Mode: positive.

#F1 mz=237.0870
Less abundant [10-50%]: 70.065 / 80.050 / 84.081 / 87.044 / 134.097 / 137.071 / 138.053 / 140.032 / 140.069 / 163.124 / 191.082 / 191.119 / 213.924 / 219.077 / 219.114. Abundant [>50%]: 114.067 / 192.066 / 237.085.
Tentative composition C11H13N2O4+. A better scan would help confirm this. Collision energy 30.
Peaks:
- 219.077: C11H11N2O3+ (loss of H2O)
- 192.066: C10H10NO3+ (loss of CH3NO)
- 191.082: C10H11N2O2+ (loss of CH2O2)
- 137.071: C7H9N2O+
- 134.097: C9H12N+
- 87.044: C4H7O2+
- 84.081: C5H10N+
- 80.050: C5H6N+
- 70.065: C4H8N+

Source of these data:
Acquired on: Thermo Orbitrap Exploris 480
Sample: clinical group: ME/CFS patient; extract: 50% methanol, C18 solid phase extraction; material: feces; condition: MECFS; chromatography: Reversed phase; CORTECS UPLC T3 (50 x 2.1mm, 1.6um)
Dataset: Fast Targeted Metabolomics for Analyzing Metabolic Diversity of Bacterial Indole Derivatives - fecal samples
